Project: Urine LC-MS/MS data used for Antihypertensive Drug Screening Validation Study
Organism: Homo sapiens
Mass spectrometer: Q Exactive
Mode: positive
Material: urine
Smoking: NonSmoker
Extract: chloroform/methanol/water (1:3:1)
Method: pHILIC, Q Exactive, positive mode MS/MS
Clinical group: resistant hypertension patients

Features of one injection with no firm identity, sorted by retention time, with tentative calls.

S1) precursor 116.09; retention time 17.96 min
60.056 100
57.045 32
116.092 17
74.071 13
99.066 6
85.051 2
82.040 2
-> No confident formula. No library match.

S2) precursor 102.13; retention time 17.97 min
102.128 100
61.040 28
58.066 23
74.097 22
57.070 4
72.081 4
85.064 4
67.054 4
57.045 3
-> No confident formula. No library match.

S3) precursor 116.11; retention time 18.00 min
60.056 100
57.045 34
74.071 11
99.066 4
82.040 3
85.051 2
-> No confident formula. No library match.

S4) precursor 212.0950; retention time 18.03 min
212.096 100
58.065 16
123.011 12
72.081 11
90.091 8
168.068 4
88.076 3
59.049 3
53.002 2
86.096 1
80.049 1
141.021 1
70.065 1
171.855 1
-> By mass alone: 90.091 C4H12NO+, 88.076 C4H10NO+, 72.081 C4H10N+, 59.049 C3H7O+, 58.065 C3H8N+. No confident formula. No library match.

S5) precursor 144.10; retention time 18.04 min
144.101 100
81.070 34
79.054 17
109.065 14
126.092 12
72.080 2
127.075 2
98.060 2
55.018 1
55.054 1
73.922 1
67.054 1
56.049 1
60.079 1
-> By mass alone: 127.075 C7H11O2+, 81.070 C6H9+, 72.080 C4H10N+. No confident formula. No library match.

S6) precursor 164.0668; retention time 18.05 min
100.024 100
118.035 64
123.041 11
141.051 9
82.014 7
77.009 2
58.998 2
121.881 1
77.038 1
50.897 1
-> Likely magnesium adduct ion: MgC6H10N3O+.

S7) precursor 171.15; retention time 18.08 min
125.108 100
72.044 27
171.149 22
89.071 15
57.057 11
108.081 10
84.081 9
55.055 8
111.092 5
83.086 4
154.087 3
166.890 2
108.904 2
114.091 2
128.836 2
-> By mass alone: 125.108 C7H13N2+, 111.092 C6H11N2+, 89.071 C3H9N2O+, 84.081 C5H10N+, 72.044 C3H6NO+, 55.055 C4H7+. No confident formula. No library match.

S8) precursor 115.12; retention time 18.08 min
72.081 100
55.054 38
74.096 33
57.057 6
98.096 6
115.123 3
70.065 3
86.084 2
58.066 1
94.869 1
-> No confident formula. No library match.

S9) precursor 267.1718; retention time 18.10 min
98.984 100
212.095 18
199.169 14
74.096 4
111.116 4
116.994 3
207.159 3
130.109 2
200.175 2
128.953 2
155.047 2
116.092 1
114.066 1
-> No confident formula. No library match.

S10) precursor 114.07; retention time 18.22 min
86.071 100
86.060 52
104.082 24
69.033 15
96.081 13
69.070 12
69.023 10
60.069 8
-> No confident formula. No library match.

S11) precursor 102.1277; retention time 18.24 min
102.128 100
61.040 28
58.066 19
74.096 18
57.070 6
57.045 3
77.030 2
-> By mass alone: 74.096 C4H12N+, 58.066 C3H8N+, 57.070 C4H9+. No confident formula. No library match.

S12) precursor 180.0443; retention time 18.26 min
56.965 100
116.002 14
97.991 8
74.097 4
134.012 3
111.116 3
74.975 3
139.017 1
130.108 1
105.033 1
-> Likely calcium adduct ion: CaC6H10N3O+.

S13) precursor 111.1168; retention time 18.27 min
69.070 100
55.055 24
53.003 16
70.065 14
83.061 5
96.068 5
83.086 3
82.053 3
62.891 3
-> By mass alone: 69.070 C5H9+, 55.055 C4H7+. No confident formula. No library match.

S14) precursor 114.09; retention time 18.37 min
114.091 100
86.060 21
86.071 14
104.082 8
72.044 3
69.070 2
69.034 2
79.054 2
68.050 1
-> By mass alone: 86.071 C3H8N3+, 86.060 C4H8NO+, 72.044 C3H6NO+, 69.070 C5H9+, 68.050 C4H6N+. No confident formula. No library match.

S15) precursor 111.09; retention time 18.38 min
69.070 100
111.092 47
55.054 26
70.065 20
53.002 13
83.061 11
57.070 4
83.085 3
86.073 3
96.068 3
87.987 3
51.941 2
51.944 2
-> By mass alone: 83.061 C4H7N2+, 70.065 C4H8N+, 69.070 C5H9+, 55.054 C4H7+. No confident formula. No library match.

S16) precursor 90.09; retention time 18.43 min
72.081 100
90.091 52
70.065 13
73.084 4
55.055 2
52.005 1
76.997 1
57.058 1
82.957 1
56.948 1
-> By mass alone: 72.081 C4H10N+. No confident formula. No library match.
